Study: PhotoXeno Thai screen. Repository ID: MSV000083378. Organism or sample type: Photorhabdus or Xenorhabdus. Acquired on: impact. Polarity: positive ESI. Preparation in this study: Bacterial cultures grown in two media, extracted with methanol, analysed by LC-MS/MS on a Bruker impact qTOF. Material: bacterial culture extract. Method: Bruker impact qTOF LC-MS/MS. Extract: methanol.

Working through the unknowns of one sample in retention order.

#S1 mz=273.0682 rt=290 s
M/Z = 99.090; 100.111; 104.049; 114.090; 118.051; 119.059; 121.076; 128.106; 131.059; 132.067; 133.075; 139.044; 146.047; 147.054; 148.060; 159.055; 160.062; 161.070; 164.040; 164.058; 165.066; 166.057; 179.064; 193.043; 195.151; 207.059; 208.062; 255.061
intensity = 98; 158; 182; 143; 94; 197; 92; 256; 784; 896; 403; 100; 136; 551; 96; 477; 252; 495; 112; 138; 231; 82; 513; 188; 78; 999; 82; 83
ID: Best ion formula, uncertain: C14H13N2O2S+.
Annotated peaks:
- 207.059 C10H11N2OS+
- 193.043 C9H9N2OS+
- 165.066 C8H9N2O2+
- 161.070 C9H9N2O+
- 159.055 C9H7N2O+
- 147.054 C8H7N2O+
- 133.075 C8H9N2+
- 131.059 C8H7N2+
- 121.076 C7H9N2+
- 119.059 C7H7N2+
- 104.049 C7H6N+

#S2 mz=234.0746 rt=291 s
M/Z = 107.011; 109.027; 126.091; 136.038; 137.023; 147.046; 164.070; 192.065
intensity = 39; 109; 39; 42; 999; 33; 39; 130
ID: Best ion formula, uncertain: C12H12NO4+.
Annotated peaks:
- 192.065 C10H10NO3+
- 137.023 C7H5O3+
- 136.038 C7H6NO2+
- 109.027 C6H5O2+

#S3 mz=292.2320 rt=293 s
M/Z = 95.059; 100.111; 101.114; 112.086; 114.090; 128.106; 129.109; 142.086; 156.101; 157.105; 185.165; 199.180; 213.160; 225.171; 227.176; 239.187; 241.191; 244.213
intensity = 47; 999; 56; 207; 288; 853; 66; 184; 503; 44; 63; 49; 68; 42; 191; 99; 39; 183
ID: Low-mass fragments fit 100.111 C6H14N+. Formula: undetermined. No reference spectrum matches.

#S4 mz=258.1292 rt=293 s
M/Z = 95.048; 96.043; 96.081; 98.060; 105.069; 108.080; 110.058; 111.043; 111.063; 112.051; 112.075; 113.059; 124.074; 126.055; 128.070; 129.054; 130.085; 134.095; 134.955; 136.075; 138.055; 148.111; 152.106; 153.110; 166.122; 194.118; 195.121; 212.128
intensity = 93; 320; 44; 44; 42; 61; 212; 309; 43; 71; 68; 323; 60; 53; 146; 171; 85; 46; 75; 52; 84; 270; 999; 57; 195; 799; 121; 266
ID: Ion C12H20NO5+, likely [M+H]+ of C12H19NO5; structure open.
Annotated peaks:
- 212.128 C11H18NO3+
- 194.118 C11H16NO2+
- 166.122 C10H16NO+
- 152.106 C9H14NO+
- 148.111 C10H14N+
- 138.055 C7H8NO2+
- 136.075 C8H10NO+
- 134.095 C9H12N+
- 130.085 C6H12NO2+
- 129.054 C6H9O3+
- 128.070 C6H10NO2+
- 126.055 C6H8NO2+
- 124.074 C7H10NO+
- 113.059 C6H9O2+
- 112.075 C6H10NO+
- 111.043 C6H7O2+
- 110.058 C6H8NO+
- 108.080 C7H10N+
- 105.069 C8H9+
- 98.060 C5H8NO+
- 96.081 C6H10N+
- 96.043 C5H6NO+
- 95.048 C6H7O+

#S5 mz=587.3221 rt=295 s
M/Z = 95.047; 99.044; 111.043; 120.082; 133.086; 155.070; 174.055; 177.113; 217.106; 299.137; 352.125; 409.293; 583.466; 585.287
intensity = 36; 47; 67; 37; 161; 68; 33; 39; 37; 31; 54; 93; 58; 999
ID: Best ion formula, uncertain: C26H51O14+. This scan alone may not settle the call. Much of the strong signal is not assigned to this ion.

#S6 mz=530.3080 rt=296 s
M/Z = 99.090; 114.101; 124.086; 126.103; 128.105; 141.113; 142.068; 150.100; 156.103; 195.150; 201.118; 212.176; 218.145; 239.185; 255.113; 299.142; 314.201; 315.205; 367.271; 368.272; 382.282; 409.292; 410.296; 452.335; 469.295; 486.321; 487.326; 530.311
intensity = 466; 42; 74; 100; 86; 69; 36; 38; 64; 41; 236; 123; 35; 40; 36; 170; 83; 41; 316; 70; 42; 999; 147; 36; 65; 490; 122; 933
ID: Mass differences fit CO2 to 486.321. Low-mass fragments fit 156.103 C8H14NO2+, 99.090 C5H11N2+. Formula: undetermined. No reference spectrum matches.

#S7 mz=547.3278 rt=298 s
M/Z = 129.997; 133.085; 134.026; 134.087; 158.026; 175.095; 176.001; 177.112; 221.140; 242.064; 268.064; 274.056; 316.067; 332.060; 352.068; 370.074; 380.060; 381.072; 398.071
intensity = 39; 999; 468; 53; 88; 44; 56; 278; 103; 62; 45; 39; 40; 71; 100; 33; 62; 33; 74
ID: [M+H]+ of C24H50O13, probably dodecaethylene glycol, OCCOCCOCCOCCOCCOCCOCCOCCOCCOCCOCCOCCO. Likely class: Organooxygen compounds.
Annotated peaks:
- 221.140 C10H21O5+ (*CCOCCOCCOCCOCCO)
- 177.112 C8H17O4+ (*CCOCCOCCOCCO)
- 175.095 C8H15O4+
- 133.085 C6H13O3+ (*CCOCCOCCO)
Candidates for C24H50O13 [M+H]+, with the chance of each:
- dodecaethylene glycol, OCCOCCOCCOCCOCCOCCOCCOCCOCCOCCOCCOCCO, p=0.83
- not listed, p=0.17

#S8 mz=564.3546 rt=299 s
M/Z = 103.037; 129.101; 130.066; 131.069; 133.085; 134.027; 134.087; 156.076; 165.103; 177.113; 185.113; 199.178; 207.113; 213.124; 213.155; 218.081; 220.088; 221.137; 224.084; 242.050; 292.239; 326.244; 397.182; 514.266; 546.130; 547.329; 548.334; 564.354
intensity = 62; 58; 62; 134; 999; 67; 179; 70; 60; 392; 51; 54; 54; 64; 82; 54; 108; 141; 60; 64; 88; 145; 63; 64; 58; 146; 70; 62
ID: [M+NH4]+ of C24H50O13, probably dodecaethylene glycol, OCCOCCOCCOCCOCCOCCOCCOCCOCCOCCOCCOCCO. Likely class: Organooxygen compounds.
Annotated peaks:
- 564.354 C24H54NO13+ (precursor)
- 547.329 C24H51O13+
- 242.050 C6H12NO9+
- 221.137 C10H21O5+ (*CCOCCOCCOCCOCCO)
- 218.081 C12H12NO3+
- 213.124 C15H17O+
- 207.113 C16H15+
- 177.113 C8H17O4+ (*CCOCCOCCOCCO)
- 133.085 C6H13O3+ (*CCOCCOCCO)
- 131.069 C6H11O3+
- 103.037 C4H7O3+
Candidates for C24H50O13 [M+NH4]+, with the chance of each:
- dodecaethylene glycol, OCCOCCOCCOCCOCCOCCOCCOCCOCCOCCOCCOCCO, p=0.83
- not listed, p=0.17

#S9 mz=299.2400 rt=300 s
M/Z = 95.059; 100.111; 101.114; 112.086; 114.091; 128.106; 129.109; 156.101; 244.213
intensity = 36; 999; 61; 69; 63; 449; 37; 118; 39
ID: Low-mass fragments fit 100.111 C6H14N+. Formula candidates: C15H31N4O2+ (77% of fragment height). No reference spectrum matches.

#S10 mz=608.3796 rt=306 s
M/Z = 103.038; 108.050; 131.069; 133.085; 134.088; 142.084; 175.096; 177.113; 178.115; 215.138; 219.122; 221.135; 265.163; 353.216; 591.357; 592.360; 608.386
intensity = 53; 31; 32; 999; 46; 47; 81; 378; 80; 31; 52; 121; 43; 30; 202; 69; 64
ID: [M+NH4]+ of C26H54O14, probably HO-PEG13-OH, OCCOCCOCCOCCOCCOCCOCCOCCOCCOCCOCCOCCOCCO. Likely class: Organooxygen compounds.
Annotated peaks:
- 608.386 C26H58NO14+ (precursor)
- 591.357 C26H55O14+
- 265.163 C12H25O6+ (*CCOCCOCCOCCOCCOCCO)
- 221.135 C10H21O5+ (*CCOCCOCCOCCOCCO)
- 219.122 C10H19O5+
- 177.113 C8H17O4+ (*CCOCCOCCOCCO)
- 175.096 C8H15O4+
- 133.085 C6H13O3+ (*CCOCCOCCO)
- 103.038 C4H7O3+
Candidates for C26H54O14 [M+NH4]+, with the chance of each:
- HO-PEG13-OH, OCCOCCOCCOCCOCCOCCOCCOCCOCCOCCOCCOCCOCCO, p=0.72
- not listed, p=0.28

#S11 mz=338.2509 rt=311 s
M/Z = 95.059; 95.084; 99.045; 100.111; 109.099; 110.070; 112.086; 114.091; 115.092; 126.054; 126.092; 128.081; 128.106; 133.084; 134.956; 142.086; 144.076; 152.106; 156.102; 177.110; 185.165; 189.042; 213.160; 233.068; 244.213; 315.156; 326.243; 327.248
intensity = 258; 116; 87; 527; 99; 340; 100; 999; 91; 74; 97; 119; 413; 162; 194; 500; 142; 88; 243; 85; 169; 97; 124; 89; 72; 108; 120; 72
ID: Low-mass fragments fit 100.111 C6H14N+, 99.045 C5H7O2+. Formula candidates: C16H36NO6+ (71% of fragment height). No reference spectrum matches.

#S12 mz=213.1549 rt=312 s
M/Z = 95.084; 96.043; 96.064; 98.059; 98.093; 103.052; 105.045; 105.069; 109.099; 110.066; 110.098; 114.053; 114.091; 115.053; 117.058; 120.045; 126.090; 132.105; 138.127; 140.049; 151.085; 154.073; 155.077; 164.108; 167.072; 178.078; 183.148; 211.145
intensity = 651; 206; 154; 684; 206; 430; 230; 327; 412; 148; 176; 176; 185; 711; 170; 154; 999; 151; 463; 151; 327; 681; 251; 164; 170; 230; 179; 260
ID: Formula: undetermined. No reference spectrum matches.

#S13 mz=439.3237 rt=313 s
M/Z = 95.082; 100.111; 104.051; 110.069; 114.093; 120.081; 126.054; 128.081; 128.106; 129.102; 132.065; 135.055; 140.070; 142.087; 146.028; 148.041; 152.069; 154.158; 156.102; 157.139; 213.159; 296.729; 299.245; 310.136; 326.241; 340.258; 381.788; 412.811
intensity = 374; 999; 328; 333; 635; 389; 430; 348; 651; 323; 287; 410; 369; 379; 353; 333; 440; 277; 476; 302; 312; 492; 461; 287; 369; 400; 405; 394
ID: Low-mass fragments fit 154.158 C10H20N+, 132.065 C5H10NO3+, 100.111 C6H14N+. Formula: undetermined. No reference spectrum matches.

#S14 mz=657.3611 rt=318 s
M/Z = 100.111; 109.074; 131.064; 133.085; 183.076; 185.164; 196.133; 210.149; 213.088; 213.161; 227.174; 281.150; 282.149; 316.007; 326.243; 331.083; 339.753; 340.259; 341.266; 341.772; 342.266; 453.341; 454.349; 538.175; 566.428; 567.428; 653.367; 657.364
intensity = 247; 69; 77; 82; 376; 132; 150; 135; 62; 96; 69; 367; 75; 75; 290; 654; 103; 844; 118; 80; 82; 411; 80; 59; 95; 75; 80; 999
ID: [M+Na]+ of C28H58O15; best candidate, uncertain: HO-PEG14-OH, OCCOCCOCCOCCOCCOCCOCCOCCOCCOCCOCCOCCOCCOCCO. Another ion of the same compound would help confirm this.
Annotated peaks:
- 657.364 C28H58NaO15+ (precursor)
- 453.341 C23H49O8+
- 133.085 C6H13O3+

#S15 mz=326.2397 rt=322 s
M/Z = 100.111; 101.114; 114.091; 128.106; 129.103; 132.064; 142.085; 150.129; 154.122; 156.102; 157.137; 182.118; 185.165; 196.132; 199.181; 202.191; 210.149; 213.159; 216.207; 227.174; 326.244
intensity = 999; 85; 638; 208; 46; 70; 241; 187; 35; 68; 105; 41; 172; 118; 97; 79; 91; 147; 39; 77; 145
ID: Low-mass fragments fit 132.064 C5H10NO3+, 100.111 C6H14N+. Formula candidates: C17H32N3O3+ (86% of fragment height). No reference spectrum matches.

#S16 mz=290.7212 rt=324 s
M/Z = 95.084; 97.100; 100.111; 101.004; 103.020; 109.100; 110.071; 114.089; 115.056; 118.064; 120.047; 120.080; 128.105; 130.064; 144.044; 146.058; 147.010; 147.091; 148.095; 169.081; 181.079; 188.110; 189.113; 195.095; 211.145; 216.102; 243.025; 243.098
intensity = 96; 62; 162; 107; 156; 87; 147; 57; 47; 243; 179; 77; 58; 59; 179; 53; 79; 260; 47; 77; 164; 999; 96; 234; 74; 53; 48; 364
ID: Formula: undetermined. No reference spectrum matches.

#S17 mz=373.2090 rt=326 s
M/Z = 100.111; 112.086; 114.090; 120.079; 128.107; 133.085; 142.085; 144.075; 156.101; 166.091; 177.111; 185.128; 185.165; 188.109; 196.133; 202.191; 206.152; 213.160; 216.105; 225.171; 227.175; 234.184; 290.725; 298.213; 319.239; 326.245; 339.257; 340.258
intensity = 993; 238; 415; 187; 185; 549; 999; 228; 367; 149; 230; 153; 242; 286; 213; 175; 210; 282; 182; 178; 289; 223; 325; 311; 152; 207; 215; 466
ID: Low-mass fragments fit 100.111 C6H14N+. Formula candidates: C21H29N2O4+ (73% of fragment height). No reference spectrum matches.

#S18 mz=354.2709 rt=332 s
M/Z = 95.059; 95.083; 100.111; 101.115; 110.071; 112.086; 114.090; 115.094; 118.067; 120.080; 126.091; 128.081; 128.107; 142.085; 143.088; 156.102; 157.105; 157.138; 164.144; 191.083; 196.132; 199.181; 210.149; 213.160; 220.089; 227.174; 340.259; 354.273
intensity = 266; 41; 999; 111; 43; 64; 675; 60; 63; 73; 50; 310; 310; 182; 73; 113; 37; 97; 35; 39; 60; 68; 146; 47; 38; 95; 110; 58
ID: Low-mass fragments fit 100.111 C6H14N+. Formula candidates: C19H36N3O3+ (82% of fragment height). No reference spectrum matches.

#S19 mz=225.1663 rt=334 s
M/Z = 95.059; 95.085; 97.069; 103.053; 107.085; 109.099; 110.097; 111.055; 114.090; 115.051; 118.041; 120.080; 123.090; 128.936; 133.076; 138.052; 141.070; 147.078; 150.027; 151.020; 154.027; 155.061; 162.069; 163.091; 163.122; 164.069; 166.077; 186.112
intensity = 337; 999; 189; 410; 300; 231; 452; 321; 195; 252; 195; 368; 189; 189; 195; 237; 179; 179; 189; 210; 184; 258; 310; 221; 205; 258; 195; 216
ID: Formula: undetermined. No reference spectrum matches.
